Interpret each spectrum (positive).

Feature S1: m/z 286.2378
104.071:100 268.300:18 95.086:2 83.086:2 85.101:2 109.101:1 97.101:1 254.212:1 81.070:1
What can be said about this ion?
C16H32NO3+; most likely C16H31NO3 as [M+H]+. No structure assigned. (p = 0.75). RT = 644 s.
Assigned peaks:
104.071 = C4H10NO2+

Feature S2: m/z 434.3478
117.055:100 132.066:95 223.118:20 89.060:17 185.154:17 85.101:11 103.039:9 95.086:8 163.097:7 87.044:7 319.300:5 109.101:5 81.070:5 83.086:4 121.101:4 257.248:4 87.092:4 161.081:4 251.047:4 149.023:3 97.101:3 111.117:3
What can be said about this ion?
Ion formula probably C23H48NO6+. (p = 0.84). RT = 671 s.
Assigned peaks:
81.070 = C6H9+
83.086 = C6H11+
85.101 = C6H13+
87.044 = C4H7O2+
95.086 = C7H11+
103.039 = C4H7O3+
109.101 = C8H13+
117.055 = C5H9O3+
121.101 = C9H13+
163.097 = C7H15O4+
185.154 = C11H21O2+
223.118 = C9H19O6+
257.248 = C16H33O2+
319.300 = C22H39O+

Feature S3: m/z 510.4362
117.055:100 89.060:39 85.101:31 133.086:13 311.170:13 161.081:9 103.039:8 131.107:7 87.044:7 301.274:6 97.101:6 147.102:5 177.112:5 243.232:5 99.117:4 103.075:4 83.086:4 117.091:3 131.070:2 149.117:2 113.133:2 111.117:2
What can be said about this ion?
Tentatively CCCCCCCCCCCCCCCOCCOCCOCCOCCOCCOCCO or a related isomer (C27H56O7, [M+NH4]+). (p = 0.51). RT = 674 s.
Possible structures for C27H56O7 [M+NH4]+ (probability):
CCCCCCCCCCCCOCC(C)OCC(C)OCC(C)OCCOCCOCCO 0.18
CCCCCCCCCCCCCCCOCCOCCOCCOCCOCCOCCO 0.05
none of these 0.77
Assigned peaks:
85.101 = C6H13+
87.044 = C4H7O2+
97.101 = C7H13+
99.117 = C7H15+
103.039 = C4H7O3+
117.055 = C5H9O3+
131.107 = C7H15O2+
147.102 = C7H15O3+
161.081 = C7H13O4+
243.232 = C15H31O2+

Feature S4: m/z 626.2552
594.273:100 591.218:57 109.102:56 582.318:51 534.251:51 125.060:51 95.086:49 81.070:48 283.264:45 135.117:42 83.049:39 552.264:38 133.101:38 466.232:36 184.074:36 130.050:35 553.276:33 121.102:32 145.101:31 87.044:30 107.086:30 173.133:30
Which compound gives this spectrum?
Precursor loses H2O + NH3 to 591.218. By mass alone: 173.133 C13H17+, 145.101 C11H13+, 135.117 C10H15+, 133.101 C10H13+, 130.050 C5H8NO3+, 125.060 C7H9O2+, 121.102 C9H13+, 109.102 C8H13+, 107.086 C8H11+, 95.086 C7H11+, 87.044 C4H7O2+, 83.049 C5H7O+, 81.070 C6H9+. No formula scored well. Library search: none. RT = 681 s

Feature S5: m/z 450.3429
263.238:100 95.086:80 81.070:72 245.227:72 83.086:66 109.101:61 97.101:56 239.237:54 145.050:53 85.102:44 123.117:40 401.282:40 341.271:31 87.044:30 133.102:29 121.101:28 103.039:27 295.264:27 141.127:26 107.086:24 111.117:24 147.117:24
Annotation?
C23H48NO7+; most likely C23H44O7 as [M+NH4]+. No structure assigned. This scan alone may not settle the call. (p = 0.91). RT = 685 s.
Assigned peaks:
81.070 = C6H9+
83.086 = C6H11+
85.102 = C6H13+
87.044 = C4H7O2+
95.086 = C7H11+
97.101 = C7H13+
103.039 = C4H7O3+
107.086 = C8H11+
109.101 = C8H13+
111.117 = C8H15+
121.101 = C9H13+
123.117 = C9H15+
133.102 = C10H13+
141.127 = C9H17O+
145.050 = C6H9O4+
147.117 = C11H15+
239.237 = C16H31O+
245.227 = C18H29+

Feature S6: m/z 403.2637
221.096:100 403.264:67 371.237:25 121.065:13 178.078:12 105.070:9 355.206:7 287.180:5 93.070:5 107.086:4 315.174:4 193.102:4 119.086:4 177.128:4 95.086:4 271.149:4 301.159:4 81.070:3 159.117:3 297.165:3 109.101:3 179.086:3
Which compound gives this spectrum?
Ion formula probably C28H35O2+. (p = 0.61). RT = 687 s.
Assigned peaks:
93.070 = C7H9+
105.070 = C8H9+
107.086 = C8H11+
119.086 = C9H11+
121.065 = C8H9O+
178.078 = C14H10+•
193.102 = C15H13+
221.096 = C16H13O+
287.180 = C22H23+
315.174 = C23H23O+ loss of C5H12O
355.206 = C26H27O+ loss of C2H8O
371.237 = C27H31O+ loss of CH4O
403.264 = C28H35O2+ precursor

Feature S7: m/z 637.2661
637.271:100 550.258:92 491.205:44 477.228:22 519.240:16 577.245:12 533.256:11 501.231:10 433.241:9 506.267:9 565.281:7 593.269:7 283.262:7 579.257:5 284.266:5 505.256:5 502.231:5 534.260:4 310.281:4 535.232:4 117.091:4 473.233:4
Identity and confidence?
Precursor loses C2H4O2 to 577.245. Tentative formulas, best first: C36H37N4O7+ 0.21. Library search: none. RT = 689 s

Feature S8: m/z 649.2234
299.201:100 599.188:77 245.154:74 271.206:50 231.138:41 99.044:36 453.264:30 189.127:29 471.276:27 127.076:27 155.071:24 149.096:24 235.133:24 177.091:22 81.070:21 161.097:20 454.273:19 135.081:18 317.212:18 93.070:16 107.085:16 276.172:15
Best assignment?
By mass alone: 155.071 C8H11O3+, 149.096 C10H13O+, 135.081 C9H11O+, 127.076 C7H11O2+, 107.085 C8H11+, 99.044 C5H7O2+, 93.070 C7H9+, 81.070 C6H9+. No formula scored well. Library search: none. RT = 694 s

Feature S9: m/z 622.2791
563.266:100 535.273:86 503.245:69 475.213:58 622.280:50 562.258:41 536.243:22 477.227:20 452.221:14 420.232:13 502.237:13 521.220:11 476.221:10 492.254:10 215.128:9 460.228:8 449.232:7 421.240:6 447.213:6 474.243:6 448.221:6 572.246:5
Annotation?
Precursor loses C2H4O2 to 562.258, C6H10O4 to 476.221. Tentative formulas, best first: C38H40NO7+ 0.08. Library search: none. RT = 695 s

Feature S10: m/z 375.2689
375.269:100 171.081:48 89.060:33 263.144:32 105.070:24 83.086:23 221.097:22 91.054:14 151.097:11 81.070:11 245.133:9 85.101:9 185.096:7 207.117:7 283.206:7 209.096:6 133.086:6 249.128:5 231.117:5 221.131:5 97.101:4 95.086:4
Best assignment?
By mass alone: 151.097 C6H15O4+, 133.086 C6H13O3+, 105.070 C8H9+, 97.101 C7H13+, 95.086 C7H11+, 91.054 C7H7+, 89.060 C4H9O2+, 85.101 C6H13+, 83.086 C6H11+, 81.070 C6H9+. Possible markers: 91.054 (benzyl or tropylium), 89.060 (polyethylene glycol unit). No formula scored well. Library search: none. RT = 716 s

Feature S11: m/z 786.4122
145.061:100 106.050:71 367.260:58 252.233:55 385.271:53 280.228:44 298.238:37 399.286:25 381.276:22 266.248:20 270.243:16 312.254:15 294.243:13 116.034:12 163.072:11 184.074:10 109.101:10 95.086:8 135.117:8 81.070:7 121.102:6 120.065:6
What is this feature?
By mass alone: 145.061 C5H9N2O3+, 135.117 C10H15+, 121.102 C9H13+, 120.065 C4H10NO3+, 116.034 C4H6NO3+, 109.101 C8H13+, 106.050 C3H8NO3+, 95.086 C7H11+, 81.070 C6H9+. No formula scored well. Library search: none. RT = 719 s

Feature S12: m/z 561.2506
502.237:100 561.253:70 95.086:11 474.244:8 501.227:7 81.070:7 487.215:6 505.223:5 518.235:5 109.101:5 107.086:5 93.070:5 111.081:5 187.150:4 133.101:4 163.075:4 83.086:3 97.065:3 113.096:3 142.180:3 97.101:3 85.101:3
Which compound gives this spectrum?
By mass alone: 95.086 C7H11+, 81.070 C6H9+. No formula scored well. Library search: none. RT = 722 s

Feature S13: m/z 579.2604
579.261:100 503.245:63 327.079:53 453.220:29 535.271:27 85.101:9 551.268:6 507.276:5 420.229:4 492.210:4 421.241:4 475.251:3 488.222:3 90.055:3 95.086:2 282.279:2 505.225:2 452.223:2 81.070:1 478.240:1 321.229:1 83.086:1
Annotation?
Precursor loses CO2 to 535.271. By mass alone: 85.101 C6H13+. No formula scored well. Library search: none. RT = 724 s

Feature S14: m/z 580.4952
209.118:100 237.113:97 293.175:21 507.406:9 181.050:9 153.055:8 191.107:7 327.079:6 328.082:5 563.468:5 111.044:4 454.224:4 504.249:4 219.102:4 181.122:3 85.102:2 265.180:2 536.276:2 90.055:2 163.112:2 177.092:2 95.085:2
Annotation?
C35H66NO5+; most likely C35H62O5 as [M+NH4]+. No structure assigned. (p = 0.86). RT = 725 s.
Assigned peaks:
111.044 = C6H7O2+
153.055 = C8H9O3+
181.050 = C9H9O4+
191.107 = C12H15O2+
209.118 = C12H17O3+
237.113 = C13H17O4+
293.175 = C17H25O4+
507.406 = C31H55O5+ loss of C4H11N
563.468 = C35H63O5+ loss of NH3

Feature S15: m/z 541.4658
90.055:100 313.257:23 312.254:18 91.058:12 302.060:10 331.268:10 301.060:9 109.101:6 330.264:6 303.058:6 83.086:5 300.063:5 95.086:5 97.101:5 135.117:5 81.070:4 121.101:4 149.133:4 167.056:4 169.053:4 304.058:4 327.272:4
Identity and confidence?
C32H62NO5+; most likely C32H61NO5 as [M+H]+. No structure assigned. Likely class: Carboxylic acids and derivatives. What was isolated is the M+1 isotope of that ion. (p = 0.86). RT = 727 s

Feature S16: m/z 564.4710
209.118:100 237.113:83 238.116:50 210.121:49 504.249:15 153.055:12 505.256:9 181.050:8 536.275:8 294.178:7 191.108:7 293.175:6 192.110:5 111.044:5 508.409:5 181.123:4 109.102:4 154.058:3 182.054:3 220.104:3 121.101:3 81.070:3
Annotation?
C35H63O5+; most likely C35H62O5 as [M+H]+. No structure assigned. What was isolated is the M+1 isotope of that ion. (p = 0.85). RT = 730 s

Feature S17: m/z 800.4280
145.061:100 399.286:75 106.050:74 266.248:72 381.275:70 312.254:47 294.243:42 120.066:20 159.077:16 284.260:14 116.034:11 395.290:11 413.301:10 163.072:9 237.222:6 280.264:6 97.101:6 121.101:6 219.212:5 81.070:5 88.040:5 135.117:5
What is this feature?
By mass alone: 159.077 C6H11N2O3+, 145.061 C5H9N2O3+, 121.101 C9H13+, 120.066 C4H10NO3+, 116.034 C4H6NO3+, 106.050 C3H8NO3+, 97.101 C7H13+, 81.070 C6H9+. No formula scored well. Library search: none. RT = 737 s

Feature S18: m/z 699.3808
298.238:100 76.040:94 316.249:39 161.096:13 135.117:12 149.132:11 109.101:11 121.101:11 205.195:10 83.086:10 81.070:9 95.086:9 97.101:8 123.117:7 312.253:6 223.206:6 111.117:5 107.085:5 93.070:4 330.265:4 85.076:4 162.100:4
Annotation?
By mass alone: 149.132 C11H17+, 135.117 C10H15+, 123.117 C9H15+, 121.101 C9H13+, 109.101 C8H13+, 97.101 C7H13+, 95.086 C7H11+, 83.086 C6H11+, 81.070 C6H9+, 76.040 C2H6NO2+. Tentative formulas, best first: C45H51N2O5+ 0.15. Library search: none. RT = 739 s

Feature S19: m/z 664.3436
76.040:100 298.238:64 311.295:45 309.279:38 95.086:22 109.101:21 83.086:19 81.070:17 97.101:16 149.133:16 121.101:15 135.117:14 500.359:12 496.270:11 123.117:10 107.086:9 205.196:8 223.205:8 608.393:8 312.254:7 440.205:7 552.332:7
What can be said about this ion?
By mass alone: 149.133 C11H17+, 135.117 C10H15+, 123.117 C9H15+, 121.101 C9H13+, 109.101 C8H13+, 107.086 C8H11+, 97.101 C7H13+, 95.086 C7H11+, 83.086 C6H11+, 81.070 C6H9+, 76.040 C2H6NO2+. No formula scored well. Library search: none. RT = 739 s

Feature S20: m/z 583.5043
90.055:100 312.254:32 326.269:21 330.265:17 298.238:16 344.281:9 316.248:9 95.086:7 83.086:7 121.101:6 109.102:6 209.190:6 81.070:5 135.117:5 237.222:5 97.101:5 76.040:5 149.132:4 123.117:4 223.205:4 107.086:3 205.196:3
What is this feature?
C34H67N2O5+; most likely C34H63NO5 as [M+NH4]+. No structure assigned. Likely class: Carboxylic acids and derivatives. (p = 0.83). RT = 740 s.
Possible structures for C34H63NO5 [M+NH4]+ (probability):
2-[8-[(Z)-hexadec-9-enoyl]oxyhexadecanoylamino]acetic acid, CCCCCCC=CCCCCCCCC(=O)OC(CCCCCCCC)CCCCCCC(=O)NCC(=O)O 0.10
CC(C)CCCCCCCC=CCCC(=O)OC(CCCCCCCCCCCC(C)C)CC(=O)NCC(=O)O 0.07
none of these 0.83
Assigned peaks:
76.040 = C2H6NO2+
81.070 = C6H9+
83.086 = C6H11+
90.055 = C3H8NO2+
95.086 = C7H11+
97.101 = C7H13+
109.102 = C8H13+
121.101 = C9H13+
135.117 = C10H15+
209.190 = C14H25O+
237.222 = C16H29O+
298.238 = C17H32NO3+
312.254 = C18H34NO3+
316.248 = C17H34NO4+
326.269 = C19H36NO3+
330.265 = C18H36NO4+
344.281 = C19H38NO4+

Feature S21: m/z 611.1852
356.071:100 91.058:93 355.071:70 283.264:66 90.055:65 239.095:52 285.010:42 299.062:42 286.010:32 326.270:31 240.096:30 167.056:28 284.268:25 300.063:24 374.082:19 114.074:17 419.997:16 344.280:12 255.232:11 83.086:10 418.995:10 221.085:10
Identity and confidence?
By mass alone: 90.055 C3H8NO2+, 83.086 C6H11+. No formula scored well. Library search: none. RT = 742 s

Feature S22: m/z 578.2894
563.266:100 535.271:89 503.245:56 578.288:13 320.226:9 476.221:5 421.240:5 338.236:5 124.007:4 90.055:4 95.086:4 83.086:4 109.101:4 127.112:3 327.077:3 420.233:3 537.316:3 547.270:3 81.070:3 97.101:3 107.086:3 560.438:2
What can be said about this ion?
Tentative formulas, best first: C29H44N3O7S+ 0.17. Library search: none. RT = 746 s

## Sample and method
Source given for the study: environmental samples
Acquired on: Q Exactive
Preparation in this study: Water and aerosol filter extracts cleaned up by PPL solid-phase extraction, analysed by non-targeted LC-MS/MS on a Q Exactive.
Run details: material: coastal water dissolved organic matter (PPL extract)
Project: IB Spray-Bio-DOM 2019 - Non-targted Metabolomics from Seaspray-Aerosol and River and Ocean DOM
